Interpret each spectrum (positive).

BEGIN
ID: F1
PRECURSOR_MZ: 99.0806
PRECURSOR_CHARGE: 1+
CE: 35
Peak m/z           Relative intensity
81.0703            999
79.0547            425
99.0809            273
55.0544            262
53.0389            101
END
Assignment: Likely formula C6H10O ([M+H]+, ion C6H11O+). (p = 0.78). RT 158 s.
Fragment ions: 53.0389 C4H5+ (C2H6O lost) | 55.0544 C4H7+ (C2H4O lost) | 81.0703 C6H9+ (H2O lost) | 99.0809 C6H11O+ (precursor)
Structure candidates for C6H10O [M+H]+, most likely first: 0.21 Cyclohexanone, O=C1CCCCC1 | 0.08 3-methylcyclopentanone, CC1CCC(=O)C1 | 0.07 4-hexen-3-one, CC=CC(=O)CC | 0.64 not listed

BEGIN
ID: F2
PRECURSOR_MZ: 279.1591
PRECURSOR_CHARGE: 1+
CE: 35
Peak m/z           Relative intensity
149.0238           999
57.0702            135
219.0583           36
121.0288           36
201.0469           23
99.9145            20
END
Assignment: [M+H]+ of C16H22O4; probably Dibutyl phthalate, CCCCOC(=O)c1ccccc1C(=O)OCCCC or a near isomer. (p = 0.82). RT 158 s.
Fragment ions: 57.0702 C4H9+ | 149.0238 C8H5O3+
Structure candidates for C16H22O4 [M+H]+, most likely first: 0.82 Dibutyl phthalate, CCCCOC(=O)c1ccccc1C(=O)OCCCC | 0.06 Diisobutyl phthalate, CC(C)COC(=O)c1ccccc1C(=O)OCC(C)C | 0.12 not listed

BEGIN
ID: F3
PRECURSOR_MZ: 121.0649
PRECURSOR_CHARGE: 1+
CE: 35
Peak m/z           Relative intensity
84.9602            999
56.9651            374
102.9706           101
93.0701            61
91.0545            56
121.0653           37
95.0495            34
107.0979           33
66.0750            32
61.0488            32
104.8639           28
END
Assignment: Tentative composition C8H9O+. This spectrum alone may not be enough to confirm it. Some main peaks are unassigned, so the spectrum may be mixed. The spectrum may be mixed. RT 156 s.

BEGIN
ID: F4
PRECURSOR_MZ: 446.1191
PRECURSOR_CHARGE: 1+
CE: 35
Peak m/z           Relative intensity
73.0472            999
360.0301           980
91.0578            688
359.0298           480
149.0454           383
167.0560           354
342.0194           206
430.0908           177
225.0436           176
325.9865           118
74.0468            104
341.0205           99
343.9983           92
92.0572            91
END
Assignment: Reads as siloxane background ion. (p = 0.95). RT 155 s.

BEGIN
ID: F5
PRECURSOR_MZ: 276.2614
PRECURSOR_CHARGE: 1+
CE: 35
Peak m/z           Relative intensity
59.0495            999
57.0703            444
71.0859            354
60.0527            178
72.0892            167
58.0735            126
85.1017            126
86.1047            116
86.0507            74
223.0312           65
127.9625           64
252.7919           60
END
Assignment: Likely formula C16H34O3 ([M+H]+, ion C16H35O3+). What was isolated is the M+1 isotope of that ion. (p = 0.92). RT 157 s.

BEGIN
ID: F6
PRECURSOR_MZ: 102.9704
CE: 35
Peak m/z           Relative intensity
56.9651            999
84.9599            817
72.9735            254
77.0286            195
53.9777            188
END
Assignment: Reads as inorganic or metal-containing ion. (p = 0.65). RT 156 s.

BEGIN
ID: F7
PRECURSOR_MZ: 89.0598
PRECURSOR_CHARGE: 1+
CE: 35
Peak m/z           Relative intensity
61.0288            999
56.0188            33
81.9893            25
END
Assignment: Tentatively Ethyl acetate, CCOC(C)=O (C4H8O2, [M+H]+). This scan alone may not settle the call. (p = 0.54). RT 156 s.
Fragment ions: 61.0288 C2H5O2+ (C2H4 lost)
Structure candidates for C4H8O2 [M+H]+, most likely first: 0.54 Ethyl acetate, CCOC(C)=O | 0.07 Isopropyl formate, CC(C)OC=O | 0.39 not listed

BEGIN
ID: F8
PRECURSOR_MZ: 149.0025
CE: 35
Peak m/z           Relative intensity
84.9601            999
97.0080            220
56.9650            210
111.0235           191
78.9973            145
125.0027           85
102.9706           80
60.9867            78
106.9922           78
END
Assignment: Probably not a sample metabolite as such: calcium adduct ion, CaC5H5N2O+. (p = 0.70) The spectrum may be mixed. RT 156 s.

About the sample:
Organism or sample type: Vibrio cholerae
MS platform: Thermo Fusion Orbitrap
Study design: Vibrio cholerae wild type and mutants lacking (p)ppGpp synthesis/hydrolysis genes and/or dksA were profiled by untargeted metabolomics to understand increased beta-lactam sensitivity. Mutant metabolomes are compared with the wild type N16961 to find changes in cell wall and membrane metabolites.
Method: rp pos
Material: bacterial cells
Strain: N16961 background
Sample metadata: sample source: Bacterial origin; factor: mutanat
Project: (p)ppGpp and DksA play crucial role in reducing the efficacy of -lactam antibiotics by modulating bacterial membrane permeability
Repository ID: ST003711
